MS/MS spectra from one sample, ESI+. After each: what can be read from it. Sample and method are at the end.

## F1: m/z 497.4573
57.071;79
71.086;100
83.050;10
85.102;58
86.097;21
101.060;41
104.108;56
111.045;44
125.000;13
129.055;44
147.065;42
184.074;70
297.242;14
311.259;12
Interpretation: Fragments with one fitting formula: 85.102 C6H13+, 71.086 C5H11+, 57.071 C4H9+. RT = 5.5 min

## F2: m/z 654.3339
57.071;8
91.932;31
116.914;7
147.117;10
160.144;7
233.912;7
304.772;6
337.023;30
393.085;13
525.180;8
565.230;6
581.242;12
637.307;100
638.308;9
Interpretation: Precursor loses NH3 to 637.307. Tentatively CC(C)(C)c1ccc(OP2(=O)OCC3(CO2)COP(=O)(Oc2ccc(C(C)(C)C)cc2C(C)(C)C)OC3)c(C(C)(C)C)c1 (C33H50O8P2, [M+NH4]+). This scan alone may not settle the call. Estimated probability 0.57. RT = 5.5 min.
Chance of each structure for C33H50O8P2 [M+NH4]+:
- CC(C)(C)c1ccc(OP2(=O)OCC3(CO2)COP(=O)(Oc2ccc(C(C)(C)C)cc2C(C)(C)C)OC3)c(C(C)(C)C)c1 (57%)
- none of these (43%)

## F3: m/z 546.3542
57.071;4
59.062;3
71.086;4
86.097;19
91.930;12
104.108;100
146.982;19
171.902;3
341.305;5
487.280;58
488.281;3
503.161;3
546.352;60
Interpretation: Fragment formulas: 487.280 C23H45NaO7P+, 341.305 C21H41O3+, 146.982 C2H5NaO4P+, 104.108 C5H14NO+, 86.097 C5H12N+. C26H54NNaO7P+; most likely C26H54NO7P as [M+Na]+. No structure assigned. Likely class: Glycerophospholipids. Estimated probability 0.96. RT = 5.6 min

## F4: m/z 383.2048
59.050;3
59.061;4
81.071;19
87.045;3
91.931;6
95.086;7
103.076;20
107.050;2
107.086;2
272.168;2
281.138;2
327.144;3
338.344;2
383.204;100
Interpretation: Precursor loses C4H8 to 327.144. [M+Na]+ of C18H32O7, probably Tributyl citrate, CCCCOC(=O)CC(O)(CC(=O)OCCCC)C(=O)OCCCC. Likely class: Carboxylic acids and derivatives. This ion alone may not settle the call. Estimated probability 0.72. RT = 5.6 min

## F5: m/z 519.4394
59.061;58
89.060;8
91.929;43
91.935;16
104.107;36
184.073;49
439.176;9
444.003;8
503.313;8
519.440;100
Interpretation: Fragments with one fitting formula: 104.107 C5H14NO+, 89.060 C4H9O2+, 59.061 C2H7N2+. RT = 5.5 min

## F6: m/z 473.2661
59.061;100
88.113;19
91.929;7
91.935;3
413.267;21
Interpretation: Fragments with one fitting formula: 88.113 C5H14N+, 59.061 C2H7N2+. RT = 5.5 min

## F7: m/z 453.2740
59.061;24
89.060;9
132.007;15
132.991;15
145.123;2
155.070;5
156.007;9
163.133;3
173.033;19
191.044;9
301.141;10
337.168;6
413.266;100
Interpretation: Fragments with one fitting formula: 89.060 C4H9O2+, 59.061 C2H7N2+. RT = 5.6 min

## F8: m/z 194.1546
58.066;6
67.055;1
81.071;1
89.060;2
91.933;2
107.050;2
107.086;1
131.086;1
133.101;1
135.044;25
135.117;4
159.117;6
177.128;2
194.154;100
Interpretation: Fragment formulas: 159.117 C12H15+, 135.117 C10H15+, 58.066 C3H8N+. C12H20NO+; most likely C12H19NO as [M+H]+. No structure assigned. RT = 5.6 min

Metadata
Source: Homo sapiens
Acquired on: Q-Exactive
Preparation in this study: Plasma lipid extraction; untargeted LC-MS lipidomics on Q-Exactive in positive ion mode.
Material: plasma
Clinical group: early-stage lung cancer
Method: positive mode LC-MS, Q-Exactive
Study: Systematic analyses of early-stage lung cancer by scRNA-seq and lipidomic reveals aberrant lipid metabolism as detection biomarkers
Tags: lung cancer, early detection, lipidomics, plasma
